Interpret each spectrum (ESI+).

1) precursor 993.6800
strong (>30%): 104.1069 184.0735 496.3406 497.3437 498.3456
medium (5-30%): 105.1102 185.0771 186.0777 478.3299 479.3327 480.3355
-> Tentative composition C48H101N2O14P2+. What was isolated is the M+2 isotope of that ion. (p = 0.78). Elutes at 7.5 min.

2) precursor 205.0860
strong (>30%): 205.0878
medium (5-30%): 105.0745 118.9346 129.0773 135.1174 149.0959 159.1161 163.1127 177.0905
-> Tentative composition C12H13O3+. Elutes at 7.1 min.

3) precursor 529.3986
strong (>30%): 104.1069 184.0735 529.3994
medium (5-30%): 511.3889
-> Ranked ion formulas (unconfirmed): C32H53N2O4+ (89% of fragment height). If right, neutral C32H52N2O4, [M+H]+. Assuming C32H53N2O4+: fragments: 511.3889 C32H51N2O3+, 104.1069 C5H14NO+. Losses from the precursor: H2O to 511.3889. Elutes at 7.7 min.

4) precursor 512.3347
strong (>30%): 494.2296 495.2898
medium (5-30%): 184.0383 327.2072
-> The ion is C24H51NO8P+. A better scan would help confirm this. Much of the strong signal is not assigned to this ion. Elutes at 6.8 min.

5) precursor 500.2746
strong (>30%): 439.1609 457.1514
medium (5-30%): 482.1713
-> The ion is C23H44NNaO7P+. A better scan would help confirm this. Much of the strong signal is not assigned to this ion. Elutes at 7.1 min.

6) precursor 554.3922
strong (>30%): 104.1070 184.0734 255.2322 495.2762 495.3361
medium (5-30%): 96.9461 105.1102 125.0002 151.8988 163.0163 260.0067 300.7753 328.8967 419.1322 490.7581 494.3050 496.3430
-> Tentative composition C26H57N3O7P+. A better scan would help confirm this. Elutes at 7.7 min.

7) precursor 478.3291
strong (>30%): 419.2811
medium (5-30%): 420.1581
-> A weak lead: LPC O-16:2, C24H48NO6P, [M+H]+. A better scan would help confirm this. (p = 0.68). Elutes at 7.5 min.

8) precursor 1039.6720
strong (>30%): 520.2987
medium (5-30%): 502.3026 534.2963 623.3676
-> Tentative composition C52H101N2O14P2+. A better scan would help confirm this. Much of the strong signal is not assigned to this ion. Elutes at 6.8 min.

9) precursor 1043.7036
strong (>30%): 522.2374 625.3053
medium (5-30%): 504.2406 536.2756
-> The ion is C52H105N2O14P2+. A better scan would help confirm this. Much of the strong signal is not assigned to this ion. Elutes at 7.9 min.

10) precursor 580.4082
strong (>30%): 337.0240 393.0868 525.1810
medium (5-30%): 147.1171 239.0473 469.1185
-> Tentative composition C28H59N3O7P+. A better scan would help confirm this. Much of the strong signal is not assigned to this ion. Elutes at 7.8 min.

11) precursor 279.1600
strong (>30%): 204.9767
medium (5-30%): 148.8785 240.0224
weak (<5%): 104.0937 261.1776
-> Tentative composition C16H23O4+. A better scan would help confirm this. Much of the strong signal is not assigned to this ion. Elutes at 6.9 min.

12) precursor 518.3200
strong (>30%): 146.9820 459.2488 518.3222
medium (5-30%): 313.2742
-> A weak lead: LPC 16:0, C24H50NO7P, [M+Na]+. (p = 0.64). Elutes at 7.2 min.
Peaks: 146.9820 C2H5NaO4P+ | 313.2742 C19H37O3+ | 459.2488 C21H41NaO7P+ (loss of C3H9N) | 518.3222 C24H50NNaO7P+ precursor

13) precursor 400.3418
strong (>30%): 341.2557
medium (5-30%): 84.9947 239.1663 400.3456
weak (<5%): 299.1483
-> The ion is C23H46NO4+. Elutes at 7.3 min.

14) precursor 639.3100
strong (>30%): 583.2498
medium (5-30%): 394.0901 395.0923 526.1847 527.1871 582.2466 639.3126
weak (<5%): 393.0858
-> Unassigned. Elutes at 7.8 min.

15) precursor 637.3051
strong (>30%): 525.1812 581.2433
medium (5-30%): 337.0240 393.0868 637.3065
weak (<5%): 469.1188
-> Tentative composition C33H51O8P2+. This ion alone may not settle the call. (p = 0.68). Elutes at 7.8 min.
Peaks: 337.0240 C11H15O8P2+ | 393.0868 C15H23O8P2+ | 469.1188 C21H27O8P2+ | 525.1812 C25H35O8P2+ | 581.2433 C29H43O8P2+ (loss of C4H8) | 637.3065 C33H51O8P2+ precursor

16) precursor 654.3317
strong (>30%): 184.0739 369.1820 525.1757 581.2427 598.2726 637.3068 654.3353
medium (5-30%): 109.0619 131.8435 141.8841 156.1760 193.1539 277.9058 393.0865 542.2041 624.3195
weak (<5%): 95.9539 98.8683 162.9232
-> Tentative composition C33H54NO8P2+. A better scan would help confirm this. (p = 0.78). Elutes at 7.8 min.
Peaks: 184.0739 C5H15NO4P+ | 369.1820 C19H30O5P+ | 393.0865 C15H23O8P2+ | 581.2427 C29H43O8P2+ (loss of C4H11N) | 624.3195 C32H52NO7P2+ (loss of CH2O) | 637.3068 C33H51O8P2+ (loss of NH3) | 654.3353 C33H54NO8P2+ precursor

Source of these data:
Mass spectrometer: LTQ Velos ETD
This injection: run type: pooled QC; method: LC-MS/MS lipidomics, positive mode
Title: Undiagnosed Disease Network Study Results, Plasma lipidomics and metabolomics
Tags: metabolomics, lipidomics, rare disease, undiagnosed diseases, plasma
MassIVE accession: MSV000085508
